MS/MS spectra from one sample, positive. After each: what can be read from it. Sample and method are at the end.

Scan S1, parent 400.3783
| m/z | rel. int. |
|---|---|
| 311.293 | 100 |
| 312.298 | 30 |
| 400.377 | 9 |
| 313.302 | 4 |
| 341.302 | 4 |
[M]+ of C24H50NO3; a weak lead is 2-hydroxyethyl-dimethyl-(2-octadecanoyloxyethyl)azanium, CCCCCCCCCCCCCCCCCC(=O)OCC[N+](C)(C)CCO or something close to it. Retention time: 9.1 min.
Peak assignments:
400.377 C24H50NO3+ precursor
311.293 C20H39O2+ (loss of C4H11NO)
Possible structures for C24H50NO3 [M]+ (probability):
2-hydroxyethyl-dimethyl-(2-octadecanoyloxyethyl)azanium, CCCCCCCCCCCCCCCCCC(=O)OCC[N+](C)(C)CCO 0.59
something else 0.41

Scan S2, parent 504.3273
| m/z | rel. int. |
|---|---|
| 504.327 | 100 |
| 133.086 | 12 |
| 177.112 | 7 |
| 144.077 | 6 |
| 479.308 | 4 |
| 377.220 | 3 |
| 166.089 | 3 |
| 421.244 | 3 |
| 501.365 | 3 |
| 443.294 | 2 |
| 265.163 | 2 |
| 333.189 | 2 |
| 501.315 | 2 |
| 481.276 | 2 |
Tentative composition C29H46NO6+. This spectrum alone may not be enough to confirm it. Retention time: 9.3 min.
Peak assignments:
504.327 C29H46NO6+ precursor
265.163 C12H25O6+

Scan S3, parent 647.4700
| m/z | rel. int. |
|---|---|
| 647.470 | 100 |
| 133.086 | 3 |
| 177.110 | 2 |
Ion C33H68NaO10+, likely [M+Na]+ of C33H68O10; structure open. A better scan would help confirm this. Retention time: 9.9 min.
Peak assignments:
647.470 C33H68NaO10+ precursor
177.110 C8H17O4+
133.086 C6H13O3+
Possible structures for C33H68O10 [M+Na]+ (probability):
CCCCCCCCCCCCCCCOCCOCCOCCOCCOCCOCCOCCOCCOCCO 0.17
CCCCCCCCCCCCOCC(C)OCC(C)OCC(C)OCCOCCOCCOCCOCCOCCO 0.07
CCCCCCCCCCCCCOCCOCCOCCOCCOCCOCCOCCOCCOCCOCC 0.06
something else 0.70

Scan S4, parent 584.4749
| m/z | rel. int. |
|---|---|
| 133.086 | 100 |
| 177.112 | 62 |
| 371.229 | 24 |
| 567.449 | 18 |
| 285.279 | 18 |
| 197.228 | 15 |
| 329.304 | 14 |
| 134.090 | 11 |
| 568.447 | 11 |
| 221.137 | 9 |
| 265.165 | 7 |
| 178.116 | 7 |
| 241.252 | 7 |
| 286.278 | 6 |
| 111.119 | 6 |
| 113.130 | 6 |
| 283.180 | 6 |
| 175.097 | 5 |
[M+NH4]+ of C30H62O9; a weak lead is CCCCCCCCCCCCCCOCCOCCOCCOCCOCCOCCOCCOCCO or something close to it. Class: Organooxygen compounds. Retention time: 9.6 min.
Peak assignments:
568.447 C29H62NO9+ (loss of CH4)
567.449 C30H63O9+ (loss of NH3)
371.229 C16H35O9+
285.279 C18H37O2+
265.165 C12H25O6+
241.252 C16H33O+
221.137 C10H21O5+
197.228 C14H29+
177.112 C8H17O4+
175.097 C8H15O4+
133.086 C6H13O3+
Possible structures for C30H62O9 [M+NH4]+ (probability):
CCCCCCCCCCCCCCOCCOCCOCCOCCOCCOCCOCCOCCO 0.52
something else 0.48

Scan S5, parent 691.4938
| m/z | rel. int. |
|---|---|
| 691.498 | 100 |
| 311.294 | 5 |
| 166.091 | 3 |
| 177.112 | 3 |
Ion C35H72NaO11+, likely [M+Na]+ of C35H72O11; structure open. A better scan would help confirm this. Retention time: 9.9 min.
Peak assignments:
691.498 C35H72NaO11+ precursor
311.294 C20H39O2+
177.112 C8H17O4+
Possible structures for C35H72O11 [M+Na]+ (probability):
CCCCCCCCCCCCCCCOCCOCCOCCOCCOCCOCCOCCOCCOCCOCCO 0.32
CCCCCCCCCCCCCOCCOCCOCCOCCOCCOCCOCCOCCOCCOCCOCC 0.06
CCCCCCCCCCCCOCC(C)OCC(C)OCC(C)OCCOCCOCCOCCOCCOCCOCCO 0.03
something else 0.59

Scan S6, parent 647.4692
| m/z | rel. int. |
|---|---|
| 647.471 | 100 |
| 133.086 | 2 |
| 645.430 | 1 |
Ion C33H68NaO10+, likely [M+Na]+ of C33H68O10; structure open. A better scan would help confirm this. Retention time: 9.9 min.
Peak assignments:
647.471 C33H68NaO10+ precursor
133.086 C6H13O3+
Possible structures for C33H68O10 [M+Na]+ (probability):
CCCCCCCCCCCCCCCOCCOCCOCCOCCOCCOCCOCCOCCOCCO 0.17
CCCCCCCCCCCCOCC(C)OCC(C)OCC(C)OCCOCCOCCOCCOCCOCCO 0.07
CCCCCCCCCCCCCOCCOCCOCCOCCOCCOCCOCCOCCOCCOCC 0.06
something else 0.70

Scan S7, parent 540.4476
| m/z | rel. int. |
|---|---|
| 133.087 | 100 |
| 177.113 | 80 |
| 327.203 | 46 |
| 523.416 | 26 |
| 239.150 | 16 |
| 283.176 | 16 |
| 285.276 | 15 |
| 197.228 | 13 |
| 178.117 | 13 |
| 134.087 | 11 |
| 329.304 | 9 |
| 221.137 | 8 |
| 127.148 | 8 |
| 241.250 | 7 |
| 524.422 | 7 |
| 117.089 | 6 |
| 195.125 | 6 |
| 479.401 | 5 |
Ion C28H62NO8+, likely [M+NH4]+ of C28H58O8; structure open. Class: Organooxygen compounds. A better scan would help confirm this. Retention time: 9.6 min.
Peak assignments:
523.416 C28H59O8+ (loss of NH3)
327.203 C14H31O8+
285.276 C18H37O2+
283.176 C12H27O7+
241.250 C16H33O+
239.150 C10H23O6+
197.228 C14H29+
127.148 C9H19+
Possible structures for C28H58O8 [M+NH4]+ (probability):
CCCCCCCCCCCCCCOCCOCCOCCOCCOCCOCCOCCO 0.36
something else 0.64

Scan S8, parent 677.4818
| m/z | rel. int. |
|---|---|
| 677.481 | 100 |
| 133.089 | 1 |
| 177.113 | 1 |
Composition C34H70NaO11+; not identified further. This ion alone may not settle the call. Retention time: 9.5 min.

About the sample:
Organism listed for the study: Homo sapiens
MS platform: maXis
Health: no asthma
Material: child mattress dust
Dataset: Mattress Dust
Keywords: asthma
MassIVE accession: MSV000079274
